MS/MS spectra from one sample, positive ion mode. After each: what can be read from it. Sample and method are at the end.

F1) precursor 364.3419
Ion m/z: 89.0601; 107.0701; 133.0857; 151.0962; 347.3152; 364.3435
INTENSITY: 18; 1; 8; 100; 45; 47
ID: [M+NH4]+ of C20H42O4; probably 2-[2-(2-tetradecoxyethoxy)ethoxy]ethanol, CCCCCCCCCCCCCCOCCOCCOCCO or a near isomer. Likely class: Organooxygen compounds. Estimated probability 0.72. RT = 2.7 min.
Assigned peaks: 364.3435 C20H46NO4+ (precursor); 347.3152 C20H43O4+ loss of NH3; 151.0962 C6H15O4+
Candidates for C20H42O4 [M+NH4]+, with the chance of each: 2-[2-(2-tetradecoxyethoxy)ethoxy]ethanol, CCCCCCCCCCCCCCOCCOCCOCCO (72%); other (28%)

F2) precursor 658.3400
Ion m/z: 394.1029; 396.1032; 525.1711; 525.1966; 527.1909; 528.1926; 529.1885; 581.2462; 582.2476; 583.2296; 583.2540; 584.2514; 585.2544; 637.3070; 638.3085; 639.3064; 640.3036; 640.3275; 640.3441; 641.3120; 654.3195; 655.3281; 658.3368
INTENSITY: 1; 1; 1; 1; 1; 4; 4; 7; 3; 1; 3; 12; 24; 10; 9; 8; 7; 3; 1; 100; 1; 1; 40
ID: Tentative formulas, best first: C37H48ClF3N3O2+ (score 0.11, explains 67%); C36H48F3N3O3P+ (score 0.10, explains 67%). Losses from the precursor: NH3 to 641.3120. RT = 2.7 min

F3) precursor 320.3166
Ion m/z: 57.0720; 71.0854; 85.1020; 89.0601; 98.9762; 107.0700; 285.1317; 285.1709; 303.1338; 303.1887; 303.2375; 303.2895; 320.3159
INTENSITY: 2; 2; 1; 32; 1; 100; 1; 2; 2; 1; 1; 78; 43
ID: [M+NH4]+ of C18H38O3; a weak lead is 2-(2-tetradecoxyethoxy)ethanol, CCCCCCCCCCCCCCOCCOCCO or something close to it. Estimated probability 0.62. RT = 2.8 min.
Assigned peaks: 320.3159 C18H42NO3+ (precursor); 303.2895 C18H39O3+ loss of NH3; 107.0700 C4H11O3+
Candidates for C18H38O3 [M+NH4]+, with the chance of each: 2-(2-tetradecoxyethoxy)ethanol, CCCCCCCCCCCCCCOCCOCCO (62%); other (38%)

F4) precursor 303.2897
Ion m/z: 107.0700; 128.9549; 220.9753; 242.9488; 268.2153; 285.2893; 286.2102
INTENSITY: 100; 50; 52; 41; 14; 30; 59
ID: Best ion formula, uncertain: C18H39O3+. RT = 2.8 min

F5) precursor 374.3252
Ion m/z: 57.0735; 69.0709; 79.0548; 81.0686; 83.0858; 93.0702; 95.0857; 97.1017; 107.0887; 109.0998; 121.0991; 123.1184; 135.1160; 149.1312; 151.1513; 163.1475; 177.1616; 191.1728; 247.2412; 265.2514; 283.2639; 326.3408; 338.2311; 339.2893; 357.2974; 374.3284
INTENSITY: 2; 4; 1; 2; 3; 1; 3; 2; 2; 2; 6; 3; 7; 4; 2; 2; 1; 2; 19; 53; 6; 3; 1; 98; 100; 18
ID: The ion is C21H44NO4+. Likely class: Glycerolipids. Estimated probability 1.00. RT = 2.8 min.
Assigned peaks: 374.3284 C21H44NO4+ (precursor); 339.2893 C21H39O3+ loss of H2O + NH3; 283.2639 C18H35O2+ loss of C3H9NO2; 265.2514 C18H33O+; 247.2412 C18H31+; 135.1160 C10H15+

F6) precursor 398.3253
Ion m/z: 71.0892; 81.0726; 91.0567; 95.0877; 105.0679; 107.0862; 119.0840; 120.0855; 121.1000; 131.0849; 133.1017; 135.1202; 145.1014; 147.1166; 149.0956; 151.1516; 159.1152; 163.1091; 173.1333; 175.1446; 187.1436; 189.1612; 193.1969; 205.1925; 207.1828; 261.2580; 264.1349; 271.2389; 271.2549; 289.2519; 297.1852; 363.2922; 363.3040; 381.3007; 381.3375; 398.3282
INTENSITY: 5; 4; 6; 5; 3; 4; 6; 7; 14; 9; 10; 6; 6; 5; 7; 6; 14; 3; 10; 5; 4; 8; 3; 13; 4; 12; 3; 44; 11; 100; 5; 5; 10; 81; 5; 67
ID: Low-mass fragments fit 173.1333 C13H17+, 145.1014 C11H13+, 133.1017 C10H13+, 131.0849 C10H11+. RT = 2.8 min

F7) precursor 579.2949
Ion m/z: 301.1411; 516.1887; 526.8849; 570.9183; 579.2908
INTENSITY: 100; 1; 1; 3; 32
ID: Best ion formula, uncertain: C32H44NaO8+. Estimated probability 0.80. RT = 2.8 min.
Assigned peaks: 579.2908 C32H44NaO8+ (precursor); 301.1411 C16H22NaO4+

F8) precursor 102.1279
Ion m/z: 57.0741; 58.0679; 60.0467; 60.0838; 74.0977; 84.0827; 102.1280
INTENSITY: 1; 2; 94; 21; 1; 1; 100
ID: Best ion formula, uncertain: C6H16N+. RT = 2.8 min

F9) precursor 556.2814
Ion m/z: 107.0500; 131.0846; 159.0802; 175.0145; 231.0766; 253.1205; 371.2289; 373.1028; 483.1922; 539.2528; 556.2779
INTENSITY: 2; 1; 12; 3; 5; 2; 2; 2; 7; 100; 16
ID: Tentative formulas, best first: C30H39FN3O6+ (score 0.15, explains 95%). Losses from the precursor: NH3 to 539.2528. RT = 2.9 min

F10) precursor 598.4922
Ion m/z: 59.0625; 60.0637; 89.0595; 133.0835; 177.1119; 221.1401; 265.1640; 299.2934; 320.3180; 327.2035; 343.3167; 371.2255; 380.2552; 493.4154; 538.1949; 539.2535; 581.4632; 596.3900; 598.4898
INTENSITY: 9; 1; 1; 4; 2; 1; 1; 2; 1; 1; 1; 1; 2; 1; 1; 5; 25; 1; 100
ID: Best ion formula, uncertain: C31H68NO9+. This scan alone may not settle the call. Estimated probability 0.67. RT = 2.9 min.
Assigned peaks: 598.4898 C31H68NO9+ (precursor); 581.4632 C31H65O9+ loss of NH3; 371.2255 C16H35O9+; 299.2934 C19H39O2+; 265.1640 C12H25O6+
Candidates for C31H64O9 [M+NH4]+, with the chance of each: CCCCCCCCCCCCCCCOCCOCCOCCOCCOCCOCCOCCOCCO (29%); CC(C)CCCC(C)CCCC(C)CCOCCOCCOCCOCCOCCOCCOCCOCCO (3%); other (68%)

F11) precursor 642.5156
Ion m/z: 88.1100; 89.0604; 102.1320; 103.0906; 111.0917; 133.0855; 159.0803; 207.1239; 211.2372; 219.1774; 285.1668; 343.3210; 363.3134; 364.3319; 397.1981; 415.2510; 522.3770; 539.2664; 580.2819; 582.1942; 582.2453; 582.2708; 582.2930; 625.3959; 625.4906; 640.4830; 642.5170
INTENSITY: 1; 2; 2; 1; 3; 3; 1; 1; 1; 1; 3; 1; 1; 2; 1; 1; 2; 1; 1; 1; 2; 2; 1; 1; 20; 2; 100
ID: Losses from the precursor: NH3 to 625.4906. Low-mass fragments fit 111.0917 C6H11N2+, 89.0604 C4H9O2+. RT = 2.9 min

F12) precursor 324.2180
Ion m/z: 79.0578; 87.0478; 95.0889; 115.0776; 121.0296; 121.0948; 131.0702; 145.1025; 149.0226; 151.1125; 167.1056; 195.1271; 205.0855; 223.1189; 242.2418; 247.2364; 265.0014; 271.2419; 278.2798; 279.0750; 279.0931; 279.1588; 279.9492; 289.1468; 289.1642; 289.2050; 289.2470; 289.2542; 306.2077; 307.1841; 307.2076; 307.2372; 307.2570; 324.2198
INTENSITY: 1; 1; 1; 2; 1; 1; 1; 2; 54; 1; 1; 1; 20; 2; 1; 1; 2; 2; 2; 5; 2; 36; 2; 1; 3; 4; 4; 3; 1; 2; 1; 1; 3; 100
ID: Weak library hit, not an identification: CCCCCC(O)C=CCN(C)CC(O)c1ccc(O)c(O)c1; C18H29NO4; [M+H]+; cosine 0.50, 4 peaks. Tentative formulas, best first: C18H30NO4+ (score 0.67, explains 35%). If right, neutral C18H29NO4, [M+H]+. Under C18H30NO4+: fragments: 279.1588 C16H23O4+, 149.0226 C8H5O3+. Losses from the precursor: C2H7N to 279.1588. RT = 2.9 min

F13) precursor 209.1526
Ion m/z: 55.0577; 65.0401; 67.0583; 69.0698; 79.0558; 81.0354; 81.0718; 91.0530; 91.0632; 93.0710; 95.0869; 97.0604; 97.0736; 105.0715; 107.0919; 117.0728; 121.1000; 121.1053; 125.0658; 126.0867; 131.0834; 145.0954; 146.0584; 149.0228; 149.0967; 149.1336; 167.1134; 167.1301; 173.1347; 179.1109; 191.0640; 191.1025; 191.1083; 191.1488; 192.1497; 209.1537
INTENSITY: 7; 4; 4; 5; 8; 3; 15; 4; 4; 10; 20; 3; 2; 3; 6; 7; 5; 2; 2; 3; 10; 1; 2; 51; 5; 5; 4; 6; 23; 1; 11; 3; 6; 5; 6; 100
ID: The ion is C13H21O2+. This scan alone may not settle the call. RT = 3.1 min

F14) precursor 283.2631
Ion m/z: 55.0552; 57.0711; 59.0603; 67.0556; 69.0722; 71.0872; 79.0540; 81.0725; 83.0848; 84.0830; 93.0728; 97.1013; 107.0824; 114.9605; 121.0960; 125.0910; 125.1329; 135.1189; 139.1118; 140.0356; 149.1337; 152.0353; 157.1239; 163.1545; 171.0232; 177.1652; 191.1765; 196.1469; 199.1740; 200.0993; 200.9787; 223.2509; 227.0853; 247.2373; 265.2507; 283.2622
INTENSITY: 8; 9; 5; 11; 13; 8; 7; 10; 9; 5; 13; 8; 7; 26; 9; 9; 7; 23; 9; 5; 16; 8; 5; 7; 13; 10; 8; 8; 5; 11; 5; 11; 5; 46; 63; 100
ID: The ion is C18H35O2+. This scan alone may not settle the call. RT = 3.1 min

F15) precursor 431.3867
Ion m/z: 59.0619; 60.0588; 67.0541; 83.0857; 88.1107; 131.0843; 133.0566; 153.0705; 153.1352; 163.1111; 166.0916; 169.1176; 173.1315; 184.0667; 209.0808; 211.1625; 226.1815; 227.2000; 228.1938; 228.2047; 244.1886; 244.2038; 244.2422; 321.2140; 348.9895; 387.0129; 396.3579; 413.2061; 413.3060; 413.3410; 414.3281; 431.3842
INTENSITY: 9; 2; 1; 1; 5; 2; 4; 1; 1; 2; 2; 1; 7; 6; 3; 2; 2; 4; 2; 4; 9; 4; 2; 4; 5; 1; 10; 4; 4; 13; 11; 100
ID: Low-mass fragments fit 173.1315 C13H17+, 67.0541 C5H7+. RT = 3.1 min

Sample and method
Study design: Lipidomics of HuH-7_Lok liver cells with stable overexpression of NAFLD-associated genes (TM6SF2 wild type and E167K variant) or antisense knockdown, grown in delipidated serum medium and loaded with oleic acid. The design compares variant and wild-type overexpression with vector controls, and knockdown with scrambled controls.
Method: positive mode QTOF
Run type: pooled QC
Title: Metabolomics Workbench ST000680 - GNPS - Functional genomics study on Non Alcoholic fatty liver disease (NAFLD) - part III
